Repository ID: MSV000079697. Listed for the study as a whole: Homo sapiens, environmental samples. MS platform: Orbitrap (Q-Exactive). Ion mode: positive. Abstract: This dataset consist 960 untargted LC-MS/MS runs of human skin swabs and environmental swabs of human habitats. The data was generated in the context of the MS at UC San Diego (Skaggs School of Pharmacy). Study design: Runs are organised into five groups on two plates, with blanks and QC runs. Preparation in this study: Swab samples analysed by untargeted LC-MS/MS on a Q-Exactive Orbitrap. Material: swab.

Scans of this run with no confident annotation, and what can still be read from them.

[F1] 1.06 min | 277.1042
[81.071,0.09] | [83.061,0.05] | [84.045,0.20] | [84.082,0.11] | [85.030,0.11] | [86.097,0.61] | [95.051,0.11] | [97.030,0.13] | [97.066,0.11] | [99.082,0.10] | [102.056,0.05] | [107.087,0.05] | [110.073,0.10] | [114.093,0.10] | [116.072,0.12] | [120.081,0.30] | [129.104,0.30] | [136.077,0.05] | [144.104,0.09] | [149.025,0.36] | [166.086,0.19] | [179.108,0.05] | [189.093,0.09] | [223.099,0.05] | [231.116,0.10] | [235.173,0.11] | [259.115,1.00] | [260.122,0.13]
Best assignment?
Small ions: 120.081 C8H10N+, 86.097 C5H12N+, 84.045 C4H6NO+.

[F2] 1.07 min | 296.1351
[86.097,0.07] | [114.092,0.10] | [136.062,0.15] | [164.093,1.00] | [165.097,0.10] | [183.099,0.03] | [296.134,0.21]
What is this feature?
[M+H]+ of C12H17N5O4; a weak lead is N6,N6-Dimethyladenosine, CN(C)c1ncnc2c1ncn2C1OC(CO)C(O)C1O or something close to it. Estimated probability 0.64.
Peak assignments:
296.134 C12H18N5O4+ (precursor)
164.093 C7H10N5+
136.062 C5H6N5+
114.092 C6H12NO+
86.097 C5H12N+
Possible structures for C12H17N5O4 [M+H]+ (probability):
n6-ethyladenosine, CCNc1ncnc2c1ncn2C1OC(CO)C(O)C1O (30%)
N6,N6-Dimethyladenosine, CN(C)c1ncnc2c1ncn2C1OC(CO)C(O)C1O (7%)
other (63%)

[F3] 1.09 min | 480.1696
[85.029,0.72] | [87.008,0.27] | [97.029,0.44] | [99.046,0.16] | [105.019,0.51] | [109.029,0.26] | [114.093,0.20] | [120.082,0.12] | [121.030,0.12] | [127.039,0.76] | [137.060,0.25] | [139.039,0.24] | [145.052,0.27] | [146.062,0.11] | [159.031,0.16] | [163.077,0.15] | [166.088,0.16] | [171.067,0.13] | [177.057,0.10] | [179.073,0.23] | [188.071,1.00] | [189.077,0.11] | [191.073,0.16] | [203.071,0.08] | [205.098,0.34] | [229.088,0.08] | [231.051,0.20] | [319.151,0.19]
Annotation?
Small ions: 139.039 C7H7O3+, 127.039 C6H7O3+, 109.029 C6H5O2+, 105.019 C3H5O4+, 97.029 C5H5O2+, 87.008 C3H3O3+, 85.029 C4H5O2+.

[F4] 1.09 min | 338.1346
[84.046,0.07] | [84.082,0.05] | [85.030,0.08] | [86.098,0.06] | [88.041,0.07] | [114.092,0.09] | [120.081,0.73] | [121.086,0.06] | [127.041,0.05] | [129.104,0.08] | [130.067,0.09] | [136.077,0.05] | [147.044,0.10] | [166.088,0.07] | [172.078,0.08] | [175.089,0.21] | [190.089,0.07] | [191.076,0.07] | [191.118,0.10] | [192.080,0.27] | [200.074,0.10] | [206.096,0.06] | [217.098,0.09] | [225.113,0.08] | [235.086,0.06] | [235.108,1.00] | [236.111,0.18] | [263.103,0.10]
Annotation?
Tentative formulas, best first: C15H20N3O6+, score 0.18. Small ions: 120.081 C8H10N+, 114.092 C6H12NO+.

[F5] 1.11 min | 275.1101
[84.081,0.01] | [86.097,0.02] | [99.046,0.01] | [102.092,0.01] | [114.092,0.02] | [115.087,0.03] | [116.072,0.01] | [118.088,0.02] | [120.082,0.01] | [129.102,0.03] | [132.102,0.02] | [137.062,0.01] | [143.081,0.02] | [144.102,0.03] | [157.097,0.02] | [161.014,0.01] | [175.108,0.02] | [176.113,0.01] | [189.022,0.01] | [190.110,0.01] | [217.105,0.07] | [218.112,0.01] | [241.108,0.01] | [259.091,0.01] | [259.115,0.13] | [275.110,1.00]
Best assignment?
Tentative formulas, best first: C8H15N6O5+, score 0.21. Small ions: 157.097 C7H13N2O2+, 144.102 C7H14NO2+, 143.081 C6H11N2O2+, 132.102 C6H14NO2+, 129.102 C6H13N2O+, 115.087 C5H11N2O+, 114.092 C6H12NO+, 86.097 C5H12N+, 84.081 C5H10N+.

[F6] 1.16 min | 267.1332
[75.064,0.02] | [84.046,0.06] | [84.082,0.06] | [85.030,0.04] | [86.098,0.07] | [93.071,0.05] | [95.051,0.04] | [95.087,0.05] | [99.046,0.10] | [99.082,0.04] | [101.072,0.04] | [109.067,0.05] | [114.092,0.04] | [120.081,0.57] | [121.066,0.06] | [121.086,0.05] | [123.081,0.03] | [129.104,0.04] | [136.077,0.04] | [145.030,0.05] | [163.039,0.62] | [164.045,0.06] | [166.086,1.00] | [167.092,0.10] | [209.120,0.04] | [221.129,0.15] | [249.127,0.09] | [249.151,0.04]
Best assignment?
Tentative formulas, best first: C13H19N2O4+, score 0.71. Top candidate: [M+H]+ of C13H18N2O4. Assuming C13H19N2O4+: main product ions: 221.129 C12H17N2O2+, 166.086 C9H12NO2+, 163.039 C9H7O3+, 136.077 C8H10NO+, 120.081 C8H10N+. Losses from the precursor: CH2O2 to 221.129.

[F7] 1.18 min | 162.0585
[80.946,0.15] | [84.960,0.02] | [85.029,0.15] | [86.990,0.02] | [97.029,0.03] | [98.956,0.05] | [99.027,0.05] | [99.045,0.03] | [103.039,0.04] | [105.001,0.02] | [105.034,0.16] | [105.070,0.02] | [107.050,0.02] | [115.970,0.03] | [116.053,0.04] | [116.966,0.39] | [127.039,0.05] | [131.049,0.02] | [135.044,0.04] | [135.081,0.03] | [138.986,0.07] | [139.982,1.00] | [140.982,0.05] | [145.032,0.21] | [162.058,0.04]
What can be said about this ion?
Ion formula probably C6H12NO2S+. This spectrum alone may not be enough to confirm it. Some main peaks are unassigned, so the spectrum may be mixed.

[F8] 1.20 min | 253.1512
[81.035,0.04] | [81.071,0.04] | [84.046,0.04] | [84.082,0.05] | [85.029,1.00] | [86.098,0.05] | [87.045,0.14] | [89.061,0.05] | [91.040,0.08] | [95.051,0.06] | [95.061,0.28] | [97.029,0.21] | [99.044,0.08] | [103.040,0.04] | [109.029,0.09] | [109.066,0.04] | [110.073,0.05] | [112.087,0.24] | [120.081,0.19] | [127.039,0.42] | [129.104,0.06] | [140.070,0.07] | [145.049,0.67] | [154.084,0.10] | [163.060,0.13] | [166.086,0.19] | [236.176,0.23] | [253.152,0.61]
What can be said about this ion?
Small ions: 99.044 C5H7O2+, 91.040 C3H7O3+, 87.045 C4H7O2+, 85.029 C4H5O2+.

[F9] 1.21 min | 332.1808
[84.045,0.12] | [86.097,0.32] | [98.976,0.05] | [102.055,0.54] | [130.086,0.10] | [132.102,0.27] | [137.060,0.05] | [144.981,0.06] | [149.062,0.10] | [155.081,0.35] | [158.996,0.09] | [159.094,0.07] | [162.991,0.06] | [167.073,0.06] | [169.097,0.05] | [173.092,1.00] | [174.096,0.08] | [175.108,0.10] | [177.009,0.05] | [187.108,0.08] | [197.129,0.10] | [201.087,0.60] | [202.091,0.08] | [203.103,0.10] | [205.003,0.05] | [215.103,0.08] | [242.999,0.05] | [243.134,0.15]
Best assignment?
Ion formula probably C14H26N3O6+. Estimated probability 0.56.
Peak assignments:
243.134 C11H19N2O4+ (loss of C3H7NO2)
215.103 C9H15N2O4+
203.103 C8H15N2O4+
201.087 C8H13N2O4+
197.129 C10H17N2O2+
187.108 C8H15N2O3+
175.108 C7H15N2O3+
173.092 C7H13N2O3+
169.097 C8H13N2O2+
155.081 C7H11N2O2+
137.060 C8H9O2+
132.102 C6H14NO2+
130.086 C6H12NO2+
102.055 C4H8NO2+
86.097 C5H12N+
84.045 C4H6NO+

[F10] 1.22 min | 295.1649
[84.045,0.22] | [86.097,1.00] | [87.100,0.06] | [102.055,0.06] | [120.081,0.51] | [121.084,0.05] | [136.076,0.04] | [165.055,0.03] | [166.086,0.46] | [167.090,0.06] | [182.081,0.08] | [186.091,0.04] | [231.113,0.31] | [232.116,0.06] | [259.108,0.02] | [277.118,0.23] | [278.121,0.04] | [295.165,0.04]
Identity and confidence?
[M+H]+ of C15H22N2O4; a weak lead is H-Leu-Tyr-OH, CC(C)CC(N)C(=O)NC(Cc1ccc(O)cc1)C(=O)O or something close to it. Estimated probability 0.54.
Peak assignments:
295.165 C15H23N2O4+ (precursor)
231.113 C13H15N2O2+ (loss of C2H8O2)
186.091 C12H12NO+
182.081 C9H12NO3+
166.086 C9H12NO2+
136.076 C8H10NO+
120.081 C8H10N+
102.055 C4H8NO2+
86.097 C5H12N+
84.045 C4H6NO+
Possible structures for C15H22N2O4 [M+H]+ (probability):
H-Leu-Tyr-OH, CC(C)CC(N)C(=O)NC(Cc1ccc(O)cc1)C(=O)O (54%)
Ile-Tyr, CCC(C)C(N)C(=O)NC(Cc1ccc(O)cc1)C(=O)O (11%)
other (35%)

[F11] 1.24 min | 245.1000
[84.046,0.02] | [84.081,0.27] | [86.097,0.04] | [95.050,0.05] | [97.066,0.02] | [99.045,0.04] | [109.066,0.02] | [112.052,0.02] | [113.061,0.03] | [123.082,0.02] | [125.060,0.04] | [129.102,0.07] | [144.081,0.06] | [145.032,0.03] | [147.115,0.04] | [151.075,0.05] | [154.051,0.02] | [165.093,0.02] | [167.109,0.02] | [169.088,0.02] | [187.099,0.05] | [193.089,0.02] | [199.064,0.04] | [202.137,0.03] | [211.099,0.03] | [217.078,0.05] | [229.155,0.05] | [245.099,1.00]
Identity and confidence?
Small ions: 129.102 C6H13N2O+, 95.050 C6H7O+, 86.097 C5H12N+, 84.081 C5H10N+.

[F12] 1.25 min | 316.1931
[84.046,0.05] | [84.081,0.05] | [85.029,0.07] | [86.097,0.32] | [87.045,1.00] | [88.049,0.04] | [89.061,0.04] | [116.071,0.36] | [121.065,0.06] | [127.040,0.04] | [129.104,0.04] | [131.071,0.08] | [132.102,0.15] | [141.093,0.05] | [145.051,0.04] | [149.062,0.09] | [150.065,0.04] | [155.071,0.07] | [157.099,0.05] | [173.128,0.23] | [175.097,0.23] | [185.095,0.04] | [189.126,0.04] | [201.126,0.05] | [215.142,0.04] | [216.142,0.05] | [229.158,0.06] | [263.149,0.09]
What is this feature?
Tentative formulas, best first: C16H30NO3S+, score 0.09. Small ions: 155.071 C8H11O3+, 132.102 C6H14NO2+, 131.071 C6H11O3+, 116.071 C5H10NO2+, 87.045 C4H7O2+, 86.097 C5H12N+, 85.029 C4H5O2+, 84.081 C5H10N+.

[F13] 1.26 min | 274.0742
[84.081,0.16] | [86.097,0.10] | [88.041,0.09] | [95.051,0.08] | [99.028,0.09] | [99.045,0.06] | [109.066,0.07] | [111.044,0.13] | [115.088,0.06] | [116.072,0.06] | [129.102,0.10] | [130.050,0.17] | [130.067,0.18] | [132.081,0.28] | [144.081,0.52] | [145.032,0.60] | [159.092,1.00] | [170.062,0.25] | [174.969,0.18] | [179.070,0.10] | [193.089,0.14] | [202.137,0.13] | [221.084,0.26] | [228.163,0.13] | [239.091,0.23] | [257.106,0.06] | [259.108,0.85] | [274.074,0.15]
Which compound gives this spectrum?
Losses from the precursor: C5H7NO3 to 145.032. Small ions: 159.092 C10H11N2+, 144.081 C10H10N+, 132.081 C9H10N+, 130.050 C5H8NO3+, 111.044 C6H7O2+, 86.097 C5H12N+, 84.081 C5H10N+.

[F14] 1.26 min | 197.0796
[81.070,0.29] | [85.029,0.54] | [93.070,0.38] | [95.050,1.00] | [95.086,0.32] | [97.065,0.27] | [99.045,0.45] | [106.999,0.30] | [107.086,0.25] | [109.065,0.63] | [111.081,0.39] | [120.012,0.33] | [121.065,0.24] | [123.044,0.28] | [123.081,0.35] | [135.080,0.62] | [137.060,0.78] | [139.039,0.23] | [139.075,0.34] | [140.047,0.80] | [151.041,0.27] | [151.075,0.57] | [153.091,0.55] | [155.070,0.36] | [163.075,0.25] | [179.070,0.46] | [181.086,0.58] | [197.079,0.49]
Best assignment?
Losses from the precursor: H2O to 179.070, C2H2O to 155.070, CO2 to 153.091, CH2O2 to 151.075. Small ions: 155.070 C8H11O3+, 139.039 C7H7O3+, 135.080 C9H11O+, 123.081 C8H11O+, 123.044 C7H7O2+, 121.065 C8H9O+, 111.081 C7H11O+, 109.065 C7H9O+, 107.086 C8H11+, 99.045 C5H7O2+, 97.065 C6H9O+, 95.086 C7H11+, 95.050 C6H7O+, 93.070 C7H9+, 85.029 C4H5O2+, 81.070 C6H9+.

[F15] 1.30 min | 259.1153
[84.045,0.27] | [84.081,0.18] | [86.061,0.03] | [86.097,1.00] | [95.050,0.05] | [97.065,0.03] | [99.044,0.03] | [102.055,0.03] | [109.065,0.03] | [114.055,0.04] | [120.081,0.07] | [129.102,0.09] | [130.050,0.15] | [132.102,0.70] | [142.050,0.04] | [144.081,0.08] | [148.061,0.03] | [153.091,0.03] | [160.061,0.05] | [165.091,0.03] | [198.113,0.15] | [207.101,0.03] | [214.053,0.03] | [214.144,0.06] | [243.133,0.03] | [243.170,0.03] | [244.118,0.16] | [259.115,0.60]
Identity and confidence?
Small ions: 129.102 C6H13N2O+, 120.081 C8H10N+, 95.050 C6H7O+, 86.097 C5H12N+, 84.081 C5H10N+, 84.045 C4H6NO+.

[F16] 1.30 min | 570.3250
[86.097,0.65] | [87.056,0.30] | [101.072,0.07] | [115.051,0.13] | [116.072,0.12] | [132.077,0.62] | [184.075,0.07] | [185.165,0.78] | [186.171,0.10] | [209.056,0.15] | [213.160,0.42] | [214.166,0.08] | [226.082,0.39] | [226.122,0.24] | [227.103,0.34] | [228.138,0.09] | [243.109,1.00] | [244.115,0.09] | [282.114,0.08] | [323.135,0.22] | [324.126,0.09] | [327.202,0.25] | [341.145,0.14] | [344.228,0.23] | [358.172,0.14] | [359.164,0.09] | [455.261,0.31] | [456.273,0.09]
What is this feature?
Small ions: 115.051 C4H7N2O2+, 87.056 C3H7N2O+, 86.097 C5H12N+.

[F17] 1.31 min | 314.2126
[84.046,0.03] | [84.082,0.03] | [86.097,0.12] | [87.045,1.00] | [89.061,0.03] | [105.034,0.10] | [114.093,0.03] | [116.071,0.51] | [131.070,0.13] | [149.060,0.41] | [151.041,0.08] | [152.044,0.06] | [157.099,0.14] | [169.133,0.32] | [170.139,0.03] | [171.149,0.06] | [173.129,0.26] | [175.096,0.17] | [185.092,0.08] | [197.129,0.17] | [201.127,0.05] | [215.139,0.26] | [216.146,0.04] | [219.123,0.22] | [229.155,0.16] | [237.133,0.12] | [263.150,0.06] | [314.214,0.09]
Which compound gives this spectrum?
Tentative formulas, best first: C20H28NO2+, score 0.21. Small ions: 116.071 C5H10NO2+, 87.045 C4H7O2+, 86.097 C5H12N+.

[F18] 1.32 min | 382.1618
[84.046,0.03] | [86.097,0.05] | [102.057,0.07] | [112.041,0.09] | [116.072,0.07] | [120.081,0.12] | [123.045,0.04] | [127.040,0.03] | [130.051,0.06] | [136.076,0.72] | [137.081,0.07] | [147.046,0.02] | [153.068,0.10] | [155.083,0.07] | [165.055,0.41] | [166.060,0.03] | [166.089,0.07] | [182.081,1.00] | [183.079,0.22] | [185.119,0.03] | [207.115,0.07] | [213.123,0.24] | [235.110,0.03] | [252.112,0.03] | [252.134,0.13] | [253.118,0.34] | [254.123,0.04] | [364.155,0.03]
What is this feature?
Ion formula probably C20H25NNaO5+. This ion alone may not settle the call. Estimated probability 0.69.
Peak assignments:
182.081 C9H12NO3+
165.055 C9H9O3+
136.076 C8H10NO+
120.081 C8H10N+
86.097 C5H12N+

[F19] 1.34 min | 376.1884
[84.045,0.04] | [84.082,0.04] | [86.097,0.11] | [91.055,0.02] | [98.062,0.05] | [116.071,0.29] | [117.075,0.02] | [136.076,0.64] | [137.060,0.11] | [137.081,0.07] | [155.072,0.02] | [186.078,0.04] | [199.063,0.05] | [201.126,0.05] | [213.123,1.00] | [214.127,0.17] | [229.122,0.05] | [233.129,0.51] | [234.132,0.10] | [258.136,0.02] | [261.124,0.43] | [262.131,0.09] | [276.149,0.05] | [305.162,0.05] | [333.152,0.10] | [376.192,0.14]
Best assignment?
[M+H]+ of C19H25N3O5; a weak lead is Tyr-Pro-Pro, NC(Cc1ccc(O)cc1)C(=O)N1CCCC1C(=O)N1CCCC1C(=O)O or something close to it. Estimated probability 0.62.
Peak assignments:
276.149 C18H18N3+
261.124 C14H17N2O3+
233.129 C13H17N2O2+
213.123 C10H17N2O3+
137.060 C8H9O2+
136.076 C8H10NO+
116.071 C5H10NO2+
86.097 C5H12N+
Possible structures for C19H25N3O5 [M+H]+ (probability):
Tyr-Pro-Pro, NC(Cc1ccc(O)cc1)C(=O)N1CCCC1C(=O)N1CCCC1C(=O)O (62%)
other (38%)
